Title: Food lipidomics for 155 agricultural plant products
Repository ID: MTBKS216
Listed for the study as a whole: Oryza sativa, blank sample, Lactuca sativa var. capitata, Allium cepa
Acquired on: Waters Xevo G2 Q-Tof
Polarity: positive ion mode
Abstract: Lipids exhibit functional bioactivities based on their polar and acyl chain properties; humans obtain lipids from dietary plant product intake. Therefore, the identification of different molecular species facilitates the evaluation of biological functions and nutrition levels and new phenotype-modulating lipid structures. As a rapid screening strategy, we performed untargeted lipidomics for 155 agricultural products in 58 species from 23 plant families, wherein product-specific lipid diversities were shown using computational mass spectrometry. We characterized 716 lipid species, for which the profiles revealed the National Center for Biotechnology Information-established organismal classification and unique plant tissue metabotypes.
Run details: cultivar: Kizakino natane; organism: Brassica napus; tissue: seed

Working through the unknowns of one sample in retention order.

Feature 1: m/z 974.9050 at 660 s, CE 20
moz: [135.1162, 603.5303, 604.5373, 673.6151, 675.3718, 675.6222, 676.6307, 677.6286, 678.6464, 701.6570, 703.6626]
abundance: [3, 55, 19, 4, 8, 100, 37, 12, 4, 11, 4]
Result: Ion formula C62H120NO6+; adduct and structure open. A better scan would help confirm this.

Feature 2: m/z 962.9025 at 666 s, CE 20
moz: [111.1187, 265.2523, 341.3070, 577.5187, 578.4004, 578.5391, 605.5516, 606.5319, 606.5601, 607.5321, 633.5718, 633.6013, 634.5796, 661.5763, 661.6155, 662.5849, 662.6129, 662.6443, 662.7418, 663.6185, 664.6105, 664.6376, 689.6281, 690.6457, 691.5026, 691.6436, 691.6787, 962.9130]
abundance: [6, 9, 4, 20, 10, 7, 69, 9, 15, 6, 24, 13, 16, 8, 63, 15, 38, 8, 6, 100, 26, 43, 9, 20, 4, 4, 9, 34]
label: [null, "C18H33O+", null, "C37H69O4+", null, null, "C39H73O4+", null, null, "C38H71O5+", "C40H75NO4+•", null, "C40H76NO4+", null, "C43H81O4+", "C42H78O5+•", null, "C43H84NO3+", null, null, null, null, null, null, null, null, null, "precursor"]
Result: Best ion formula, uncertain: C61H120NO6+.

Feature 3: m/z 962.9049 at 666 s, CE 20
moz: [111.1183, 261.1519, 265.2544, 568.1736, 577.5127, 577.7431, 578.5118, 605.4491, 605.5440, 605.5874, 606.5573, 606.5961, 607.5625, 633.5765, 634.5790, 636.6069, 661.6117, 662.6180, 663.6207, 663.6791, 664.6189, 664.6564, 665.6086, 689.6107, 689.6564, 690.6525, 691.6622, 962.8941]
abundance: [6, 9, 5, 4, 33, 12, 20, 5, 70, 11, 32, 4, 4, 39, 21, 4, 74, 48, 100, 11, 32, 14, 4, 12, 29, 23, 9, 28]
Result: Ion formula C61H120NO6+; adduct and structure open. A better scan would help confirm this.

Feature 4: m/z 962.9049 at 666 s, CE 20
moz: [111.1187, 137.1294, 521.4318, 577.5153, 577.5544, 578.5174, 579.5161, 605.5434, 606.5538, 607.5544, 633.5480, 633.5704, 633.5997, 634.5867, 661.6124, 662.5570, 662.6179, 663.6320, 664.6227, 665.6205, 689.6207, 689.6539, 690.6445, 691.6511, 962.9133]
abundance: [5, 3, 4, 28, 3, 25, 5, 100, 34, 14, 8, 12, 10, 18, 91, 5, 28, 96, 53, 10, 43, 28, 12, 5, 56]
label: [null, null, null, null, null, "C36H68NO4+", null, null, null, null, null, "C40H75NO4+•", null, null, "C43H81O4+", null, null, "C43H83O4+", "C42H82NO4+", null, null, null, null, null, "precursor"]
Result: Ion formula C61H120NO6+; adduct and structure open.

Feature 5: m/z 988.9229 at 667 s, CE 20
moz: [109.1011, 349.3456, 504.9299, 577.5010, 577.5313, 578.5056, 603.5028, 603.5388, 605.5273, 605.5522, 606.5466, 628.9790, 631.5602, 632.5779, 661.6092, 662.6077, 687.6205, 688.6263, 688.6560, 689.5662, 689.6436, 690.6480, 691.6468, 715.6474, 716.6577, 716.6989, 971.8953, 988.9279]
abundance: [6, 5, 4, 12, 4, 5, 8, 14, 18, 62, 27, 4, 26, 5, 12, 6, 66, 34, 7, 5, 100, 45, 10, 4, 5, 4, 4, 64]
label: ["C8H13+", "C24H45O+", null, null, null, null, null, null, null, "C39H73O4+", "C38H72NO4+", null, null, null, "C43H81O4+", "C42H80NO4+", null, "C44H82NO4+", "C45H86NO3+", null, "C45H85O4+", null, null, null, "C46H86NO4+", null, "C63H119O6+", "precursor"]
Result: Best ion formula, uncertain: C63H122NO6+. Class: Glycerolipids. A better scan would help confirm this.

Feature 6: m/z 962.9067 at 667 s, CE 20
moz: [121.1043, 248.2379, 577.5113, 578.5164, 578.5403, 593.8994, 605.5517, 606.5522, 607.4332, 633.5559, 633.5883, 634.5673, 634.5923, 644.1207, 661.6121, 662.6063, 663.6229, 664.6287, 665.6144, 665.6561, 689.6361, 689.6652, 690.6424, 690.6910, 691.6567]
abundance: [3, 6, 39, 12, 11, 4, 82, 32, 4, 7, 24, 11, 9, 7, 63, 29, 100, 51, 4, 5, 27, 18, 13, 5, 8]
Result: Ion formula C61H120NO6+; adduct and structure open. A better scan would help confirm this.

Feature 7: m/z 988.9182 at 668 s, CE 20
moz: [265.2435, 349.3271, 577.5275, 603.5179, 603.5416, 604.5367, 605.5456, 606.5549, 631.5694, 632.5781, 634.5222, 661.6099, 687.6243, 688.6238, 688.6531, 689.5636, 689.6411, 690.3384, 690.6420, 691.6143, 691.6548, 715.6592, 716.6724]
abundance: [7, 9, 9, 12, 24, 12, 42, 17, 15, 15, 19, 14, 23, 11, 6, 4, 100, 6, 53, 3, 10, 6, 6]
label: [null, null, null, null, null, null, null, null, "C41H75O4+", null, null, "C43H81O4+", null, "C44H82NO4+", null, null, "C45H85O4+", null, "C44H84NO4+", null, null, "C47H87O4+", "C43H90NO6+"]
Result: Ion formula C63H122NO6+; adduct and structure open. A better scan would help confirm this.

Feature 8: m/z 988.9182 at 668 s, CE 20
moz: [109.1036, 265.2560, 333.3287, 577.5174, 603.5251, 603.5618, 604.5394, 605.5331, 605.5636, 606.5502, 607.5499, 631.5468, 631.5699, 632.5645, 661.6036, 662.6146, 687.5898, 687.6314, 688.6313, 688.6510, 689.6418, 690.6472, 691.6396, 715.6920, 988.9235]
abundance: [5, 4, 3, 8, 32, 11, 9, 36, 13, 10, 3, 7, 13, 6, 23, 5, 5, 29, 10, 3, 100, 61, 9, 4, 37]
label: [null, null, null, "C37H69O4+", "C38H69NO4+•", "C39H73NO3+•", null, null, null, null, null, null, "C41H75O4+", "C40H74NO4+", "C42H79NO4+•", null, null, "C45H83O4+", null, null, "C45H85O4+", null, null, "C48H91O3+", "precursor"]
Result: Best ion formula, uncertain: C63H122NO6+.
